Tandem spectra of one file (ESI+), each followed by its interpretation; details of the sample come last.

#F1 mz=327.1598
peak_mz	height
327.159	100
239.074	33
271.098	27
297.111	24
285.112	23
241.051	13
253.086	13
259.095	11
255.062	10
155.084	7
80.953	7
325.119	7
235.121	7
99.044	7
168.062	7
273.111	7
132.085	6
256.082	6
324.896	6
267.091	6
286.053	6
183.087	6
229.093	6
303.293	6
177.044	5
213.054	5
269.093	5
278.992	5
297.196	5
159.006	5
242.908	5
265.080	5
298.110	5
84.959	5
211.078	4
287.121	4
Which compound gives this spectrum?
Tentative composition C20H23O4+. Retention 4.9 min.

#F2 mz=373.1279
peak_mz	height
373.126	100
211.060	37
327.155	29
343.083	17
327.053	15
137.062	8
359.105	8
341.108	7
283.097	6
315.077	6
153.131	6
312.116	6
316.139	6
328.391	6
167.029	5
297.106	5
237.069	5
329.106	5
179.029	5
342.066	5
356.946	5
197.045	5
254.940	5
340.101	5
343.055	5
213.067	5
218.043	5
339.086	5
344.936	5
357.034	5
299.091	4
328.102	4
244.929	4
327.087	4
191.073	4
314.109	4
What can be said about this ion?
Tentative composition C20H21O7+. This scan alone may not settle the call. Retention 4.9 min.

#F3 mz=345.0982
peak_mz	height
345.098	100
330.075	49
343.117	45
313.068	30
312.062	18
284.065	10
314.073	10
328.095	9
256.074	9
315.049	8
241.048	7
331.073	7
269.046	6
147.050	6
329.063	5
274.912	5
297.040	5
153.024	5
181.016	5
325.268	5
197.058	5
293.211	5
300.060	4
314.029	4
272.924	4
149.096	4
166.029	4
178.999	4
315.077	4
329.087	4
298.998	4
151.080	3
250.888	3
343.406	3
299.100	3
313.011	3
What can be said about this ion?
[M+H]+ of C18H16O7; best candidate, uncertain: Eupatorin, COc1ccc(-c2cc(=O)c3c(O)c(OC)c(OC)cc3o2)cc1O. Retention 5.0 min.
Candidates for C18H16O7 [M+H]+, with the chance of each: Eupatorin, COc1ccc(-c2cc(=O)c3c(O)c(OC)c(OC)cc3o2)cc1O (0.57); Cirsilineol, COc1cc(-c2cc(=O)c3c(O)c(OC)c(OC)cc3o2)ccc1O (0.09); other (0.34)
Peak formulas, by exact mass: 345.098 C18H17O7+ (precursor); 329.063 C17H13O7+ loss of CH4; 315.049 C16H11O7+ loss of C2H6; 313.068 C17H13O6+ loss of CH4O; 297.040 C16H9O6+ loss of C2H8O; 269.046 C15H9O5+ loss of C3H8O2; 241.048 C14H9O4+; 197.058 C13H9O2+; 149.096 C10H13O+

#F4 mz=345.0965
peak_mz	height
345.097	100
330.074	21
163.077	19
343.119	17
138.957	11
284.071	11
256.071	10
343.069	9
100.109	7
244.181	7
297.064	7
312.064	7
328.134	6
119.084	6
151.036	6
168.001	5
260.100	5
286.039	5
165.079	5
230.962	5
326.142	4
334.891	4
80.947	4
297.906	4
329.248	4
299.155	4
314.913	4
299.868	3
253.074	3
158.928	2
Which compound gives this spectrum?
The ion is C18H17O7+. This scan alone may not settle the call. Retention 5.0 min.

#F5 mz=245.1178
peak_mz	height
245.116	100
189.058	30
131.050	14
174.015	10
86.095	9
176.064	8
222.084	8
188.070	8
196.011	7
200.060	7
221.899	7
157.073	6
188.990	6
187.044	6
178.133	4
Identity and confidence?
Neutral losses: C2H7N to 200.060. Retention 5.0 min.

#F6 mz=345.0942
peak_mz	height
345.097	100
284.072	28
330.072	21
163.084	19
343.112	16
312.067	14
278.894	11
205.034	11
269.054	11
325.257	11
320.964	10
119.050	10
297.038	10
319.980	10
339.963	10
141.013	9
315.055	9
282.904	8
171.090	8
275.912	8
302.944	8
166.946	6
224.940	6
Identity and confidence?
The ion is C18H17O7+. This scan alone may not settle the call. Retention 5.0 min.

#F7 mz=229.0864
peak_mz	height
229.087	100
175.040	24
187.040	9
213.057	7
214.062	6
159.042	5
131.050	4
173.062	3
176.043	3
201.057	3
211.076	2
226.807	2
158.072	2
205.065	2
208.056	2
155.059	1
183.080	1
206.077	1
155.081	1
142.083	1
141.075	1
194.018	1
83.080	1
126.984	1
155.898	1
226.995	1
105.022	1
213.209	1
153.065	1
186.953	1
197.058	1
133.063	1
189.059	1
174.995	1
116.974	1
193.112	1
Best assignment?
Likely formula C14H12O3 ([M+H]+, ion C14H13O3+). This scan alone may not settle the call. Retention 5.2 min.
Candidates for C14H12O3 [M+H]+, with the chance of each: Seselin, CC1(C)C=Cc2c(ccc3ccc(=O)oc23)O1 (0.17); Xanthyletin, CC1(C)C=Cc2cc3ccc(=O)oc3cc2O1 (0.10); other (0.73)
Peak formulas, by exact mass: 229.087 C14H13O3+ (precursor); 211.076 C14H11O2+ loss of H2O; 197.058 C13H9O2+ loss of CH4O; 187.040 C11H7O3+ loss of C3H6; 183.080 C13H11O+ loss of CH2O2; 175.040 C10H7O3+ loss of C4H6; 131.050 C9H7O+ loss of C5H6O2

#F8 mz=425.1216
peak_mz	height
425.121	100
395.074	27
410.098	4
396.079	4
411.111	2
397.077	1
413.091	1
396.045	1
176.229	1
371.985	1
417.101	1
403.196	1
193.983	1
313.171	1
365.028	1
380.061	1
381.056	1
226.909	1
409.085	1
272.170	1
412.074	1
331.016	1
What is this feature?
Likely formula C21H22O8 ([M+Na]+, ion C21H22NaO8+). This scan alone may not settle the call. Retention 5.2 min.
Peak formulas, by exact mass: 425.121 C21H22NaO8+ (precursor); 395.074 C19H16NaO8+ loss of C2H6

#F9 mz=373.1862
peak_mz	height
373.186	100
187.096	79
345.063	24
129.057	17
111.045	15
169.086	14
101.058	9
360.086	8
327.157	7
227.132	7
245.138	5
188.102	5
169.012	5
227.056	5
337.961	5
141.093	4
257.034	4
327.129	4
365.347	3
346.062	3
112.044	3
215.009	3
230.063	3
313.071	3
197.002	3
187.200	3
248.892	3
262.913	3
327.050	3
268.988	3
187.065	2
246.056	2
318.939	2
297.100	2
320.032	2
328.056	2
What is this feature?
Tentative composition C18H29O8+. Retention 5.2 min.
Peak formulas, by exact mass: 373.186 C18H29O8+ (precursor); 245.138 C12H21O5+; 227.056 C10H11O6+; 187.096 C9H15O4+; 169.086 C9H13O3+; 169.012 C7H5O5+; 111.045 C6H7O2+

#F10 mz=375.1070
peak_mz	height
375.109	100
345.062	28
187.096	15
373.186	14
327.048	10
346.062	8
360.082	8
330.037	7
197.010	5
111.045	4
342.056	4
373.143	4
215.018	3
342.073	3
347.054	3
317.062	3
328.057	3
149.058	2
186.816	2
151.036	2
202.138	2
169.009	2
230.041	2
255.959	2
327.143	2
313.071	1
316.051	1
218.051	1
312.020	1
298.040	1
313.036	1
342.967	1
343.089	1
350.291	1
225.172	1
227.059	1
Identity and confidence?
Tentatively Gardenin D, COc1ccc(-c2cc(=O)c3c(O)c(OC)c(OC)c(OC)c3o2)cc1O or a related isomer (C19H18O8, [M+H]+). Retention 5.3 min.
Peak formulas, by exact mass: 375.109 C19H19O8+ (precursor); 345.062 C17H13O8+ loss of C2H6; 327.048 C17H11O7+ loss of C2H8O; 313.071 C17H13O6+ loss of C2H6O2; 313.036 C16H9O7+ loss of C3H10O; 215.018 C8H7O7+; 197.010 C8H5O6+; 111.045 C6H7O2+

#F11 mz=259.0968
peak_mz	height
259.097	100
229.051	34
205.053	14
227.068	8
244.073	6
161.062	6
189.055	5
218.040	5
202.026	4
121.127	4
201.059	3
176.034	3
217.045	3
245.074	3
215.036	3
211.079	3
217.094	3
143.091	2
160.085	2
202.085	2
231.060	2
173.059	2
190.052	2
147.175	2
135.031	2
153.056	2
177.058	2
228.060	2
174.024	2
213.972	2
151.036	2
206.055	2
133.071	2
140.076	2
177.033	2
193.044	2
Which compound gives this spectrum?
Likely formula C15H14O4 ([M+H]+, ion C15H15O4+). Retention 5.4 min.
Candidates for C15H14O4 [M+H]+, with the chance of each: 5-Methoxyseselin, COc1cc2c(c3oc(=O)ccc13)C=CC(C)(C)O2 (0.07); 4-methoxy-8,8-dimethylpyrano[2,3-f]chromen-2-one, COc1cc(=O)oc2c3c(ccc12)OC(C)(C)C=C3 (0.06); Xanthoxyletin, COc1c2c(cc3oc(=O)ccc13)OC(C)(C)C=C2 (0.05); other (0.82)
Peak formulas, by exact mass: 259.097 C15H15O4+ (precursor); 229.051 C13H9O4+ loss of C2H6; 227.068 C14H11O3+ loss of CH4O; 189.055 C11H9O3+ loss of C4H6O; 173.059 C11H9O2+ loss of C4H6O2

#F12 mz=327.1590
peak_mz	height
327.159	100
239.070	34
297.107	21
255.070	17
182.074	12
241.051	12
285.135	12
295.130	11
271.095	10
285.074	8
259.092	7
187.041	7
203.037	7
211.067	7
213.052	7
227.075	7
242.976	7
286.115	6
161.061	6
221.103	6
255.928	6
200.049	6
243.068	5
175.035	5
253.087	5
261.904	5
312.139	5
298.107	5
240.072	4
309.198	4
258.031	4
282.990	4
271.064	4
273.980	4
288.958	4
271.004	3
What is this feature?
Tentative composition C20H23O4+. Retention 5.5 min.

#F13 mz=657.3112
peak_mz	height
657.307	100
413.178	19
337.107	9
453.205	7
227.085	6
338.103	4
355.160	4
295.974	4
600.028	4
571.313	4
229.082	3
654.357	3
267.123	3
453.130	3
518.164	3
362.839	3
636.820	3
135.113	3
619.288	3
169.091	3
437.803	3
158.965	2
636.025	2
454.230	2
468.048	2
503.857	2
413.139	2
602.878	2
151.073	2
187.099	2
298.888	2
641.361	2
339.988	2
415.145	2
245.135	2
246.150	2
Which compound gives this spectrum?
Neutral losses: C3H2O3 to 571.313, C8H13NO5 to 454.230. Retention 5.6 min.

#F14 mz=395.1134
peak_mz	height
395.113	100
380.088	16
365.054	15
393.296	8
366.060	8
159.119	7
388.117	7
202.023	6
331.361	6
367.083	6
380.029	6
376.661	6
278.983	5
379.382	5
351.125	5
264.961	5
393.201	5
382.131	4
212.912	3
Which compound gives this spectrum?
The ion is C20H20NaO7+. This scan alone may not settle the call. Retention 5.7 min.

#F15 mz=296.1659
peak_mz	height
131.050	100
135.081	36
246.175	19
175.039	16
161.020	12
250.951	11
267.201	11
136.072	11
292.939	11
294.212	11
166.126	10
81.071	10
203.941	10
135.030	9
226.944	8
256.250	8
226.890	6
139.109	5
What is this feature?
Candidate ion formulas, none certain: C19H22NO2+ 0.59. Top candidate: [M+H]+ of C19H21NO2. Assuming C19H22NO2+: fragment formulas: 135.081 C9H11O+, 131.050 C9H7O+, 81.071 C6H9+. Retention 5.7 min.

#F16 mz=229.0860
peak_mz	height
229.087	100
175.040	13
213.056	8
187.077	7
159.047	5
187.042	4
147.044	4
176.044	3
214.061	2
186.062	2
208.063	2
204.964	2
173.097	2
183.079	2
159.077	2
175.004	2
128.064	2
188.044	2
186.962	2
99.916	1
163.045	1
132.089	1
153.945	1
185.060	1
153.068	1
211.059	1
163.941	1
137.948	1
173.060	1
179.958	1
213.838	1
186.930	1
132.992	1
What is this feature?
The ion is C14H13O3+. Retention 5.7 min.

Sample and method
Organism or sample type: Citrus sinensis
MS platform: maXis 4G
Preparation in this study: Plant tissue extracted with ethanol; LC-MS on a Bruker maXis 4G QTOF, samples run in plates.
Health: Sick
Strain: Valencia
Material: Leaf
Genotype: rootstock: Swingle
Hlb disease rating: 4.5
Project: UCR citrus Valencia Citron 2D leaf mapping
